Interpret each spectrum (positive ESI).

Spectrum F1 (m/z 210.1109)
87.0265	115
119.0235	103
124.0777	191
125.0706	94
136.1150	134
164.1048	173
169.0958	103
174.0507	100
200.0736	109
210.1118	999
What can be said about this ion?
Ion formula probably C11H16NO3+. Retention 181 s.

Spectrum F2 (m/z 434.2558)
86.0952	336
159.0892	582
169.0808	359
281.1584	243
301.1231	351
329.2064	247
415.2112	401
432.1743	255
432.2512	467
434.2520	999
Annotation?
Low-mass fragments fit 86.0952 C5H12N+. No confident formula. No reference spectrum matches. Retention 181 s.

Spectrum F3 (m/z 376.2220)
86.0974	118
116.0705	69	C5H10NO2+
120.0821	165
229.1535	199	C11H21N2O3+
233.1634	100	C14H21N2O+
245.1277	165	C14H17N2O2+
261.1596	123	C15H21N2O2+
263.1374	114	C14H19N2O3+
294.1918	76	C16H26N2O3+•
376.2212	999	C20H30N3O4+ (precursor)
Which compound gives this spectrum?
Ion formula probably C20H30N3O4+. Retention 182 s.
Structure candidates for C20H29N3O4 [M+H]+, most likely first: 0.09 Ile-Phe-Pro, CCC(C)C(N)C(=O)NC(Cc1ccccc1)C(=O)N1CCCC1C(=O)O | 0.09 Leu-Phe-Pro, CC(C)CC(N)C(=O)NC(Cc1ccccc1)C(=O)N1CCCC1C(=O)O | 0.09 Phe-Pro-Ile, CCC(C)C(NC(=O)C1CCCN1C(=O)C(N)Cc1ccccc1)C(=O)O | 0.05 Phe-Leu-Pro, CC(C)CC(NC(=O)C(N)Cc1ccccc1)C(=O)N1CCCC1C(=O)O | 0.68 not listed

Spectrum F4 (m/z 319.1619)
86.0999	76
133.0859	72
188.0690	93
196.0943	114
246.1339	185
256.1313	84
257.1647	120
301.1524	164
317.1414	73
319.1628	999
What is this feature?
Ion formula probably C17H23N2O4+. This scan alone may not settle the call. Retention 182 s.

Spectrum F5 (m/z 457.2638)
86.0973	132
116.0690	333
215.1362	963
229.1522	215
243.1328	579	C11H19N2O4+
244.1343	114
342.2003	999	C16H28N3O5+
439.1989	100
455.3021	89
457.2615	332	C21H37N4O7+ (precursor)
Best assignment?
Ion formula probably C21H37N4O7+. This scan alone may not settle the call. Retention 182 s.

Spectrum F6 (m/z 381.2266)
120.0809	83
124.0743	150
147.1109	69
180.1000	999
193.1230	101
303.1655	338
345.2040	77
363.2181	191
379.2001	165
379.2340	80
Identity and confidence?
Mass differences fit H2O to 363.2181. Low-mass fragments fit 120.0809 C8H10N+. No confident formula. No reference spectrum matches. Retention 182 s.

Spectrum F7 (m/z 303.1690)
96.0826	83
116.0722	57
124.0739	124
129.1049	71
132.1019	64	C6H14NO2+
180.1010	999	C10H14NO2+
181.1032	100
267.1521	58
283.1556	89
303.1714	368	C17H23N2O3+ (precursor)
Which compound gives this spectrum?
Likely formula C17H22N2O3 ([M+H]+, ion C17H23N2O3+). Retention 183 s.

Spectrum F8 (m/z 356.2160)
86.0985	145
116.0710	999	C5H10NO2+
199.1781	128
211.1407	88
213.1586	143	C11H21N2O2+
227.1763	105
241.1512	217
242.1519	141	C16H20NO+
354.2382	170
356.2144	93	C17H30N3O5+ (precursor)
Annotation?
Ion formula probably C17H30N3O5+. This scan alone may not settle the call. Retention 183 s.

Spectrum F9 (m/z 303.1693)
124.0756	399	C7H10NO+
135.1173	126
138.0910	118	C8H12NO+
164.0763	116
180.1012	999	C10H14NO2+
181.1063	114
209.1125	137
227.1308	155	C15H17NO+•
285.1264	120
303.1695	424	C17H23N2O3+ (precursor)
Identity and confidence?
Ion formula probably C17H23N2O3+. Retention 184 s.

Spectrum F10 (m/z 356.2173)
86.0974	566
116.0697	999	C5H10NO2+
134.0938	346
199.1813	100
227.1734	146	C12H23N2O2+
228.0985	88
229.1549	144	C11H21N2O3+
241.1151	101
241.1533	228	C12H21N2O3+
354.1980	254
Which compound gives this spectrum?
Likely formula C17H29N3O5 ([M+H]+, ion C17H30N3O5+). This scan alone may not settle the call. Retention 184 s.
Structure candidates for C17H29N3O5 [M+H]+, most likely first: 0.11 CCCNC1OC1C(=O)NC(C(=O)N1CCCC1C(=O)O)C(C)CC | 0.04 CCCNC(=O)C1OC1NC(C(=O)N1CCCC1C(=O)O)C(C)CC | 0.85 not listed

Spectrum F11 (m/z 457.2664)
86.0982	103
116.0706	220	C5H10NO2+
215.1383	999	C10H19N2O3+
243.1341	585	C11H19N2O4+
263.1360	131
341.2209	101	C21H29N2O2+
342.2000	835
343.2067	107
455.2556	191
457.2620	306
Which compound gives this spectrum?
Ion formula probably C26H37N2O5+. Retention 184 s.

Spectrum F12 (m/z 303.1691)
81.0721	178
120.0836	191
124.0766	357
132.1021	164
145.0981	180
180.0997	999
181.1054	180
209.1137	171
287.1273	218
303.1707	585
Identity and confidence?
Ion formula probably C17H23N2O3+. Much of the strong signal is not assigned to this ion. Retention 185 s.

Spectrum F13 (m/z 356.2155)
86.0970	87	C5H12N+
116.0707	589	C5H10NO2+
134.0953	999	C9H12N+
197.1281	111	C10H17N2O2+
223.1064	226	C11H15N2O3+
227.1009	121	C10H15N2O4+
227.1750	114	C12H23N2O2+
241.1554	98
308.2067	126
354.2005	739
Annotation?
Ion formula probably C17H30N3O5+. This scan alone may not settle the call. Retention 185 s.

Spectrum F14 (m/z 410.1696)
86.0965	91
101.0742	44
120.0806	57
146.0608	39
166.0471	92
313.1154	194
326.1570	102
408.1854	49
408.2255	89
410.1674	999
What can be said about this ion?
Low-mass fragments fit 120.0806 C8H10N+, 86.0965 C5H12N+. No confident formula. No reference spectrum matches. Retention 185 s.

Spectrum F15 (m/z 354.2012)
86.0959	189	C5H12N+
116.0706	279	C5H10NO2+
134.0957	999	C9H12N+
135.0992	125
208.0325	100
223.1040	108
241.1196	151	C14H15N3O+•
241.1533	108	C12H21N2O3+
352.2161	94
354.2016	872	C17H28N3O5+ (precursor)
Best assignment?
Likely formula C17H27N3O5 ([M+H]+, ion C17H28N3O5+). Class: Carboxylic acids and derivatives. This scan alone may not settle the call. Retention 186 s.
Structure candidates for C17H27N3O5 [M+H]+, most likely first: 0.10 CCC(C)C(NC(=O)C1CCCN1C=O)C(=O)N1CCCC1C(=O)O (in silico) | 0.05 CC(C)CC(NC(=O)C1CCCN1C=O)C(=O)N1CCCC1C(=O)O (in silico) | 0.85 not listed

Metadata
Source: Mus musculus
Acquired on: maXis
Run details: health: FVB, NASH driven HCC, no IgA; method: reverse phase C18, ESI positive, maXis Impact HD; treatment: high-fat diet; genotype: Iga knockout; time: 5 months; extract: ethanol-water (9:1); antibiotics: none; strain: FVB; material: feces
Dataset: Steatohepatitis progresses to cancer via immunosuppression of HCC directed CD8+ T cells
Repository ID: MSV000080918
